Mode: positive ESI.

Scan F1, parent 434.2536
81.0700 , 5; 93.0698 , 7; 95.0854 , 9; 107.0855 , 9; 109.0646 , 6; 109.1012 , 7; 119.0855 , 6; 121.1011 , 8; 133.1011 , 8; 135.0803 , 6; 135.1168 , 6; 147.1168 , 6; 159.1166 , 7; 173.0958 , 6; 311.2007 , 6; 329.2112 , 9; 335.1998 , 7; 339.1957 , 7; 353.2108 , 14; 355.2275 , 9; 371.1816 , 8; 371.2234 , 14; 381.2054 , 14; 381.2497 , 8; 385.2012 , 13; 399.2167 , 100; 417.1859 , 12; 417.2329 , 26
Ion C24H36NO6+, likely [M+NH4]+ of C24H32O6; structure open. Confidence 0.85. tR 9.2 min.
Fragment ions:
81.0700 = C6H9+
93.0698 = C7H9+
95.0854 = C7H11+
107.0855 = C8H11+
109.0646 = C7H9O+
109.1012 = C8H13+
119.0855 = C9H11+
121.1011 = C9H13+
133.1011 = C10H13+
135.0803 = C9H11O+
135.1168 = C10H15+
147.1168 = C11H15+
159.1166 = C12H15+
173.0958 = C12H13O+
311.2007 = C21H27O2+ (C3H9NO4 lost)
329.2112 = C21H29O3+ (C3H7NO3 lost)
335.1998 = C23H27O2+ (CH9NO4 lost)
339.1957 = C22H27O3+ (C2H9NO3 lost)
353.2108 = C23H29O3+ (CH7NO3 lost)
355.2275 = C23H31O3+ (CH5NO3 lost)
381.2054 = C24H29O4+ (2 H2O + NH3 lost)
385.2012 = C23H29O5+ (CH7NO lost)
399.2167 = C24H31O5+ (H2O + NH3 lost)
Chance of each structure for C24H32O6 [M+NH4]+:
Terreustoxin H, C=C1CC2C3(C)CCC(=O)C(C)(C)C3C(O)C(=O)C2(C)C2C(=O)OC(C)C(=O)C12C, p=0.05
Okilactomycin, C=C1C(=O)C2(C)C(=O)OC34CC(C)C(C(=O)O)=CC3CCCC(C)CC(C)C1OC24, p=0.04
Atranone C, CC1=CCC2=C(C(C)C)CC(=O)OC2(C)CCC(C)=C2OC(=O)C3C2C1OC3(C)O, p=0.04
other, p=0.87

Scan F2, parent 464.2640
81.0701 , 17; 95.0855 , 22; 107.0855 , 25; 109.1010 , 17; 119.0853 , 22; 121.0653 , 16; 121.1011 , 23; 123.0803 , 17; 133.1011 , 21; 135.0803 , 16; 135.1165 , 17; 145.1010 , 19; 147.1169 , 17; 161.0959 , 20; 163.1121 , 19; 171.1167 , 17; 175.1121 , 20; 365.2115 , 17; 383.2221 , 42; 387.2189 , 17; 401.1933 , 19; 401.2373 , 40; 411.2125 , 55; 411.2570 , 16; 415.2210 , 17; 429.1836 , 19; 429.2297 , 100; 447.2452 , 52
Ion C25H38NO7+, likely [M+NH4]+ of C25H34O7; structure open. Confidence 0.94. tR 9.0 min.
Fragment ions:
81.0701 = C6H9+
95.0855 = C7H11+
107.0855 = C8H11+
109.1010 = C8H13+
119.0853 = C9H11+
121.0653 = C8H9O+
121.1011 = C9H13+
123.0803 = C8H11O+
133.1011 = C10H13+
135.0803 = C9H11O+
135.1165 = C10H15+
145.1010 = C11H13+
147.1169 = C11H15+
161.0959 = C11H13O+
163.1121 = C11H15O+
171.1167 = C13H15+
175.1121 = C12H15O+
365.2115 = C24H29O3+ (CH9NO4 lost)
383.2221 = C24H31O4+ (CH7NO3 lost)

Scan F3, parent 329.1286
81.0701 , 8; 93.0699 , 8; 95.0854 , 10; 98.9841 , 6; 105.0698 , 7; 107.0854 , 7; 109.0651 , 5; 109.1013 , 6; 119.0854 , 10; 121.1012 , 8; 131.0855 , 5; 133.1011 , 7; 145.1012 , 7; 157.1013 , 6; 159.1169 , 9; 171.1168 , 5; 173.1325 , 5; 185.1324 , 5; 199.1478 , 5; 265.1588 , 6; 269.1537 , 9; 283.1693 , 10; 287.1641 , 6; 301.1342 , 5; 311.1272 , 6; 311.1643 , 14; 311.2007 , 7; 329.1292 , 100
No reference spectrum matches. No formula scored well. Neutral losses: CO to 301.1342. By mass alone: 173.1325 C13H17+, 171.1168 C13H15+, 159.1169 C12H15+, 157.1013 C12H13+, 145.1012 C11H13+, 133.1011 C10H13+, 131.0855 C10H11+, 121.1012 C9H13+, 119.0854 C9H11+, 109.1013 C8H13+, 109.0651 C7H9O+, 107.0854 C8H11+, 105.0698 C8H9+, 95.0854 C7H11+, 93.0699 C7H9+, 81.0701 C6H9+. tR 9.5 min.

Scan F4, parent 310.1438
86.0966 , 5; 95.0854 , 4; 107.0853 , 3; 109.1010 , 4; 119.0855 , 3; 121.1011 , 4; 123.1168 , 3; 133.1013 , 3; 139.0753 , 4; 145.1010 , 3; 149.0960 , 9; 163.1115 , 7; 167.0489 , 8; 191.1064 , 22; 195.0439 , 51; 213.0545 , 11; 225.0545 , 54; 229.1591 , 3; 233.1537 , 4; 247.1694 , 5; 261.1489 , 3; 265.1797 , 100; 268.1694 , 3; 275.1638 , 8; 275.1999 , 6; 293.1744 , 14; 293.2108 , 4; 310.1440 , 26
Tentative composition C19H20NO3+. Confidence 0.51. tR 9.5 min.
Fragment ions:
86.0966 = C5H12N+
95.0854 = C7H11+
109.1010 = C8H13+
121.1011 = C9H13+ (C10H7NO3 lost)
149.0960 = C10H13O+ (C9H7NO2 lost)
163.1115 = C11H15O+ (C8H5NO2 lost)
167.0489 = C12H7O+ (C7H13NO2 lost)
191.1064 = C12H15O2+ (C7H5NO lost)
195.0439 = C13H7O2+ (C6H13NO lost)
213.0545 = C13H9O3+ (C6H11N lost)
225.0545 = C14H9O3+ (C5H11N lost)
310.1440 = precursor

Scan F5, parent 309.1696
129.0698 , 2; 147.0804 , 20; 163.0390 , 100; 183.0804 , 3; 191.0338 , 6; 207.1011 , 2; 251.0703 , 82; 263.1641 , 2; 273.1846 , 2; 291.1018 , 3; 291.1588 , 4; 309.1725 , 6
Tentative composition C17H25O5+. Confidence 0.77. tR 9.2 min.
Fragment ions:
147.0804 = C10H11O+ (C7H14O4 lost)
163.0390 = C9H7O3+ (C8H18O2 lost)
291.1588 = C17H23O4+ (H2O lost)
309.1725 = precursor

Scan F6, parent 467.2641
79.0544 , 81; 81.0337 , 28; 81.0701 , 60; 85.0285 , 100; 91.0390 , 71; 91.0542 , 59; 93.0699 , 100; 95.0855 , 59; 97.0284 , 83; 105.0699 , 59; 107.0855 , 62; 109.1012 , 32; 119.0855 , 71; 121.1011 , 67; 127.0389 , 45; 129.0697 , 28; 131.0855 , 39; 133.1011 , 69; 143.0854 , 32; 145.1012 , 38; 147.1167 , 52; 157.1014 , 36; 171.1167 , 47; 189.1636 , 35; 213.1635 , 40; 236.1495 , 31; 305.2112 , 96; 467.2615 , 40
Probably MGMG 16:4, C25H40O9, as [M+H-H2O]+. Confidence 0.76. tR 9.3 min.
Fragment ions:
79.0544 = C6H7+
81.0337 = C5H5O+
81.0701 = C6H9+
85.0285 = C4H5O2+
91.0390 = C3H7O3+
91.0542 = C7H7+
93.0699 = C7H9+
95.0855 = C7H11+
97.0284 = C5H5O2+
105.0699 = C8H9+
107.0855 = C8H11+
109.1012 = C8H13+
119.0855 = C9H11+
121.1011 = C9H13+
127.0389 = C6H7O3+
129.0697 = C10H9+
131.0855 = C10H11+
133.1011 = C10H13+
143.0854 = C11H11+
145.1012 = C11H13+
147.1167 = C11H15+
157.1014 = C12H13+
171.1167 = C13H15+
189.1636 = C14H21+
213.1635 = C16H21+
305.2112 = C19H29O3+ (C6H10O5 lost)
467.2615 = precursor

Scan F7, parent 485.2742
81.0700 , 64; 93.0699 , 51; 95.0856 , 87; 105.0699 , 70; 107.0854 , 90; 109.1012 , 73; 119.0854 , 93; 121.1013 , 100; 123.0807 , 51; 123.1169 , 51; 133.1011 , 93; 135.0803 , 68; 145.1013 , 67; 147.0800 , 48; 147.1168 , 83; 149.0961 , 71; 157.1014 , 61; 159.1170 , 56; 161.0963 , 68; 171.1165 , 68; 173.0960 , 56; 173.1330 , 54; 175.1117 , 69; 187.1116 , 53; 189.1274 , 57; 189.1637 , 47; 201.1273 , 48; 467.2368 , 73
Ion C23H42NaO9+, likely [M+Na]+ of C23H42O9; structure open. Another ion of the same compound would help confirm this. Confidence 0.74. tR 9.4 min.
Fragment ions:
81.0700 = C6H9+
93.0699 = C7H9+
95.0856 = C7H11+
105.0699 = C8H9+
107.0854 = C8H11+
109.1012 = C8H13+
119.0854 = C9H11+
121.1013 = C9H13+
123.0807 = C8H11O+
123.1169 = C9H15+
133.1011 = C10H13+
135.0803 = C9H11O+
145.1013 = C11H13+
147.0800 = C10H11O+
147.1168 = C11H15+
149.0961 = C10H13O+
157.1014 = C12H13+
159.1170 = C12H15+
161.0963 = C11H13O+
171.1165 = C13H15+
173.0960 = C12H13O+
173.1330 = C13H17+
175.1117 = C12H15O+
187.1116 = C13H15O+
189.1274 = C13H17O+
189.1637 = C14H21+
201.1273 = C14H17O+

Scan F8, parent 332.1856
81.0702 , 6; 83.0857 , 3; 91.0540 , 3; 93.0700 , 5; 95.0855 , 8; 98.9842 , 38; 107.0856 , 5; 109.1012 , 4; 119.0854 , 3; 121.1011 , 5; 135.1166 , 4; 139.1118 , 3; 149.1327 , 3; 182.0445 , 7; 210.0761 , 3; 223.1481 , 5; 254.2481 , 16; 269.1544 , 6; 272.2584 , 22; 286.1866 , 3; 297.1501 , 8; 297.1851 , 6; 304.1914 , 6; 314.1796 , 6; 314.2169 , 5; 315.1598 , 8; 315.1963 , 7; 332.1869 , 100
Tentative composition C19H26NO4+. The call may need more than this one scan. tR 9.3 min.

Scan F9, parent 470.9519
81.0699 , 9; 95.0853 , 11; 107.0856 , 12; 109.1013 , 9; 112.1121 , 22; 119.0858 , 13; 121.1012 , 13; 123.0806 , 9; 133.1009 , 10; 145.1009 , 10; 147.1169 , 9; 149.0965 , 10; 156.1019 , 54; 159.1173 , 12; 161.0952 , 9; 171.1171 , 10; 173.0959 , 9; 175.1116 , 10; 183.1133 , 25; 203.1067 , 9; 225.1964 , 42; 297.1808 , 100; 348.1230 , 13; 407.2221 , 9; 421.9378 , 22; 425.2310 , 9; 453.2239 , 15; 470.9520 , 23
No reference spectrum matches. No formula scored well. By mass alone: 171.1171 C13H15+, 159.1173 C12H15+, 156.1019 C8H14NO2+, 149.0965 C10H13O+, 147.1169 C11H15+, 145.1009 C11H13+, 133.1009 C10H13+, 123.0806 C8H11O+, 121.1012 C9H13+, 119.0858 C9H11+, 112.1121 C7H14N+, 109.1013 C8H13+, 107.0856 C8H11+, 95.0853 C7H11+, 81.0699 C6H9+. tR 9.0 min.

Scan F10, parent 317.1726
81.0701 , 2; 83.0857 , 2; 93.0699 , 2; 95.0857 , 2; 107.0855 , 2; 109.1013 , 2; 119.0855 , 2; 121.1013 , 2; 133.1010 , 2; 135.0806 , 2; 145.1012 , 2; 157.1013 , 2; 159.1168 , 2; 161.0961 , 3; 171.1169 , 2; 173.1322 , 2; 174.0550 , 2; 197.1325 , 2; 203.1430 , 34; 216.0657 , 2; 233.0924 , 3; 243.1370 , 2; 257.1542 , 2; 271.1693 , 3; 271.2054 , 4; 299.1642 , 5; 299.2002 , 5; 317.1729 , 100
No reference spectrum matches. No formula scored well. By mass alone: 159.1168 C12H15+, 145.1012 C11H13+, 135.0806 C9H11O+, 133.1010 C10H13+, 121.1013 C9H13+, 119.0855 C9H11+, 109.1013 C8H13+, 107.0855 C8H11+, 95.0857 C7H11+, 93.0699 C7H9+, 81.0701 C6H9+. tR 9.2 min.

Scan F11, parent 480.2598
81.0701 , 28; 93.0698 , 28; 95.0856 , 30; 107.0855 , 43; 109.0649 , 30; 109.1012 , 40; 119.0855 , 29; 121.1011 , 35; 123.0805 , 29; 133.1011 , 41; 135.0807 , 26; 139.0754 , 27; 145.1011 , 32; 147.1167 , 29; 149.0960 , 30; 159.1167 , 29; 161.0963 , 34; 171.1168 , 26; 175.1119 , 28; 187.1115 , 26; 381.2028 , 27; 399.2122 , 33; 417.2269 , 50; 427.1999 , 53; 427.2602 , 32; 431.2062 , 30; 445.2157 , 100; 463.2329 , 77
Ion C25H38NO8+, likely [M+NH4]+ of C25H34O8; structure open. Confidence 0.97. tR 9.0 min.
Fragment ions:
81.0701 = C6H9+
93.0698 = C7H9+
95.0856 = C7H11+
107.0855 = C8H11+
109.0649 = C7H9O+
109.1012 = C8H13+
119.0855 = C9H11+
121.1011 = C9H13+
123.0805 = C8H11O+
133.1011 = C10H13+
135.0807 = C9H11O+
139.0754 = C8H11O2+
145.1011 = C11H13+
147.1167 = C11H15+
149.0960 = C10H13O+
159.1167 = C12H15+
161.0963 = C11H13O+
171.1168 = C13H15+
175.1119 = C12H15O+
187.1115 = C13H15O+
417.2269 = C24H33O6+ (CH5NO2 lost)
431.2062 = C24H31O7+ (CH7NO lost)
463.2329 = C25H35O8+ (NH3 lost)

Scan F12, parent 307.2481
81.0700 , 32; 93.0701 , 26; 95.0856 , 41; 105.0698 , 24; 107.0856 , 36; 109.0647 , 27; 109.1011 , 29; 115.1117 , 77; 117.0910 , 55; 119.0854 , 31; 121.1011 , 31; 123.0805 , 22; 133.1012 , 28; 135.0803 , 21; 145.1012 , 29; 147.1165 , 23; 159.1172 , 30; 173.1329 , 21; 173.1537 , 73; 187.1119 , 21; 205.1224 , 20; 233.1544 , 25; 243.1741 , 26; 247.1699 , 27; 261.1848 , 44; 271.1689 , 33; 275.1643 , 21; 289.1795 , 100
Ion C16H35O5+, likely [M+H]+ of C16H34O5; structure open. Class: Organooxygen compounds. Confidence 0.96. tR 9.1 min.
Fragment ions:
81.0700 = C6H9+
93.0701 = C7H9+
95.0856 = C7H11+
105.0698 = C8H9+
107.0856 = C8H11+
109.0647 = C7H9O+ (C9H26O4 lost)
109.1011 = C8H13+ (C8H22O5 lost)
115.1117 = C7H15O+ (C9H20O4 lost)
117.0910 = C6H13O2+ (C10H22O3 lost)
119.0854 = C9H11+ (C7H24O5 lost)
121.1011 = C9H13+ (C7H22O5 lost)
123.0805 = C8H11O+ (C8H24O4 lost)
133.1012 = C10H13+ (C6H22O5 lost)
135.0803 = C9H11O+ (C7H24O4 lost)
145.1012 = C11H13+ (C5H22O5 lost)
147.1165 = C11H15+ (C5H20O5 lost)
159.1172 = C12H15+ (C4H20O5 lost)
173.1537 = C10H21O2+ (C6H14O3 lost)
Chance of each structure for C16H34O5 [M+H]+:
CCCCOCC(C)OCC(C)OCC(C)OCC(C)O, p=0.09
2-[2-[2-(2-butoxypropoxy)propoxy]propoxy]propan-1-ol, CCCCOC(C)COC(C)COC(C)COC(C)CO, p=0.03
other, p=0.88

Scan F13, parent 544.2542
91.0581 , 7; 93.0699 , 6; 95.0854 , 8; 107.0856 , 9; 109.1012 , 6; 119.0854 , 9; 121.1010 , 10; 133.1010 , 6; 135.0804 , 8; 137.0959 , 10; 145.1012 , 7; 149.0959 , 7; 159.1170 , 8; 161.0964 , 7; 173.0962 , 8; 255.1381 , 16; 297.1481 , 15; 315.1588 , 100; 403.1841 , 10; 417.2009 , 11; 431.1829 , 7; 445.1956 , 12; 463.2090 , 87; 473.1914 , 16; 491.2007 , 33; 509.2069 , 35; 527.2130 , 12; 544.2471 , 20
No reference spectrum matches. No formula scored well. By mass alone: 159.1170 C12H15+, 149.0959 C10H13O+, 145.1012 C11H13+, 137.0959 C9H13O+, 135.0804 C9H11O+, 133.1010 C10H13+, 121.1010 C9H13+, 119.0854 C9H11+, 109.1012 C8H13+, 107.0856 C8H11+, 95.0854 C7H11+, 93.0699 C7H9+. tR 9.5 min.

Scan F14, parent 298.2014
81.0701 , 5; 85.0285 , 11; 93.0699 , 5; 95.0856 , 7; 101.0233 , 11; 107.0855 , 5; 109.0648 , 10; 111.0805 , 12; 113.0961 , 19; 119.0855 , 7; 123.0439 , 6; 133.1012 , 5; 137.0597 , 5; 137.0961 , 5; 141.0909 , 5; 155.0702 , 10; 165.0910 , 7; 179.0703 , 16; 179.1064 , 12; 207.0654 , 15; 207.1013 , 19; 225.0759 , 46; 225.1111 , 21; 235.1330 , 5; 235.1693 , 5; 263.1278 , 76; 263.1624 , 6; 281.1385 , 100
Ion C16H28NO4+, likely [M+NH4]+ of C16H24O4; structure open. Some main peaks are unassigned, so the spectrum may be mixed. tR 9.1 min.

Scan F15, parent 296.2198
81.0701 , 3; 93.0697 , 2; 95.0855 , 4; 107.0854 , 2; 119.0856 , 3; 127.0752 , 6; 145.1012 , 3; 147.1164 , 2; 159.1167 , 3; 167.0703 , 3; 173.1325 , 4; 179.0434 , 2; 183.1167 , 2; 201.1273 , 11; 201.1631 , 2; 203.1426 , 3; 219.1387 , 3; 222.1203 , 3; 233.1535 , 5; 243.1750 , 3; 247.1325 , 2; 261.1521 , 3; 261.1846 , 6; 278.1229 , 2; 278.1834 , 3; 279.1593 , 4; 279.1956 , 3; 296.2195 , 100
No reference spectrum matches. No formula scored well. By mass alone: 147.1164 C11H15+, 95.0855 C7H11+, 93.0697 C7H9+, 81.0701 C6H9+. tR 9.4 min.

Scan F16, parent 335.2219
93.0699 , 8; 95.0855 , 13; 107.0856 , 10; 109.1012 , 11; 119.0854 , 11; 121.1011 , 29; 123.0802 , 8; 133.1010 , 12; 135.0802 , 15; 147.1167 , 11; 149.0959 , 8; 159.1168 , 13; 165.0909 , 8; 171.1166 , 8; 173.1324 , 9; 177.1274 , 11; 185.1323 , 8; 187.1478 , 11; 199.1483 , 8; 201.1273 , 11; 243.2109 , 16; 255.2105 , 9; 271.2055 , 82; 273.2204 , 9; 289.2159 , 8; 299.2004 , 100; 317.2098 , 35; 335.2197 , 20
Ion C20H31O4+, likely [M+H]+ of C20H30O4; structure open. Confidence 0.77. tR 9.5 min.
Fragment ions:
93.0699 = C7H9+
95.0855 = C7H11+
107.0856 = C8H11+
109.1012 = C8H13+
119.0854 = C9H11+
121.1011 = C9H13+
123.0802 = C8H11O+
133.1010 = C10H13+
135.0802 = C9H11O+
147.1167 = C11H15+ (C9H16O4 lost)
149.0959 = C10H13O+ (C10H18O3 lost)
159.1168 = C12H15+ (C8H16O4 lost)
165.0909 = C10H13O2+ (C10H18O2 lost)
171.1166 = C13H15+ (C7H16O4 lost)
173.1324 = C13H17+ (C7H14O4 lost)
177.1274 = C12H17O+ (C8H14O3 lost)
185.1323 = C14H17+ (C6H14O4 lost)
187.1478 = C14H19+ (C6H12O4 lost)
199.1483 = C15H19+ (C5H12O4 lost)
201.1273 = C14H17O+ (C6H14O3 lost)
243.2109 = C18H27+ (C2H4O4 lost)
255.2105 = C19H27+ (CH4O4 lost)
271.2055 = C19H27O+ (CH2O2 + H2O lost)
273.2204 = C19H29O+ (CH2O3 lost)
289.2159 = C19H29O2+ (CH2O2 lost)
299.2004 = C20H27O2+ (2 H2O lost)
335.2197 = precursor

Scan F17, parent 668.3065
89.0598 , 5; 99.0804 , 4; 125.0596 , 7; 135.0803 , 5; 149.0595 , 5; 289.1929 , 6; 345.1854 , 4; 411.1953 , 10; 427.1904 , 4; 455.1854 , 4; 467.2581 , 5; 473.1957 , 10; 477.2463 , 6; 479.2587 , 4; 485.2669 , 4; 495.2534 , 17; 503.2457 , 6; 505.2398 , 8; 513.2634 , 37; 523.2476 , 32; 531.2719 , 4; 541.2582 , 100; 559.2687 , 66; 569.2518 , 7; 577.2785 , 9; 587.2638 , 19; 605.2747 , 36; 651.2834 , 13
Tentative composition C36H46NO11+. Confidence 0.65. tR 8.9 min.
Fragment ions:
89.0598 = C4H9O2+
99.0804 = C6H11O+
125.0596 = C7H9O2+
135.0803 = C9H11O+
149.0595 = C9H9O2+
345.1854 = C24H25O2+
411.1953 = C28H27O3+
467.2581 = C32H35O3+
473.1957 = C29H29O6+ (C7H17NO5 lost)
485.2669 = C32H37O4+ (C4H9NO7 lost)
495.2534 = C33H35O4+ (C3H11NO7 lost)
513.2634 = C33H37O5+ (C3H9NO6 lost)
523.2476 = C34H35O5+ (C2H11NO6 lost)
541.2582 = C34H37O6+ (C2H9NO5 lost)
559.2687 = C34H39O7+ (C2H7NO4 lost)
569.2518 = C35H37O7+ (CH9NO4 lost)
577.2785 = C34H41O8+ (C2H5NO3 lost)
587.2638 = C35H39O8+ (CH7NO3 lost)
605.2747 = C35H41O9+ (CH5NO2 lost)

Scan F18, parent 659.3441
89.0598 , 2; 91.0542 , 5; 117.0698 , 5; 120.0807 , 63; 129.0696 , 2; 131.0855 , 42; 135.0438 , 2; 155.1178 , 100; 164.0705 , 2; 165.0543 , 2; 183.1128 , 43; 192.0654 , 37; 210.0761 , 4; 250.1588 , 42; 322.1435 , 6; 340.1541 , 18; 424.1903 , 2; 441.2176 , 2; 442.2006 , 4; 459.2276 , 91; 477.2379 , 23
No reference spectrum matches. Formula candidates: C37H47N4O7+ (score 0.12, explains 100%). By mass alone: 155.1178 C8H15N2O+, 131.0855 C10H11+, 120.0807 C8H10N+, 91.0542 C7H7+. Commonly read as 120.0807 (phenylalanine immonium), though other structures fit. tR 9.4 min.

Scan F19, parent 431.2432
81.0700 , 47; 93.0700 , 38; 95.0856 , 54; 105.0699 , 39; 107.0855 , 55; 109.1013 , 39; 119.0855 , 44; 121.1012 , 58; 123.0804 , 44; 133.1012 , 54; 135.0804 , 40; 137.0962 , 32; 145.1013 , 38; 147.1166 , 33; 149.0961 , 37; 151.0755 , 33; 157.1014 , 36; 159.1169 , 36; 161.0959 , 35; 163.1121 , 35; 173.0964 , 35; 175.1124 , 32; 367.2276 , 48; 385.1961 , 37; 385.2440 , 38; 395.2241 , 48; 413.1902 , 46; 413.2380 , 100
Ion C25H35O6+, likely [M+H]+ of C25H34O6; structure open. Confidence 0.84. tR 9.0 min.
Fragment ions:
81.0700 = C6H9+
93.0700 = C7H9+
95.0856 = C7H11+
105.0699 = C8H9+
107.0855 = C8H11+
109.1013 = C8H13+
119.0855 = C9H11+
121.1012 = C9H13+
123.0804 = C8H11O+
133.1012 = C10H13+
135.0804 = C9H11O+
137.0962 = C9H13O+
145.1013 = C11H13+
147.1166 = C11H15+
149.0961 = C10H13O+
151.0755 = C9H11O2+
157.1014 = C12H13+
159.1169 = C12H15+
161.0959 = C11H13O+
163.1121 = C11H15O+
173.0964 = C12H13O+
175.1124 = C12H15O+
367.2276 = C24H31O3+ (CH2O2 + H2O lost)

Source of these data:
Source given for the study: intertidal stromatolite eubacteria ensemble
MS platform: Q Exactive
Preparation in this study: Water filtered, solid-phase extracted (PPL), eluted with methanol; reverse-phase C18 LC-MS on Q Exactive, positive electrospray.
This injection: setting: stromatolite barrage pool; site: S1; material: pool water (dissolved organic matter); method: C18 reverse phase, positive ESI, Q Exactive
Dataset: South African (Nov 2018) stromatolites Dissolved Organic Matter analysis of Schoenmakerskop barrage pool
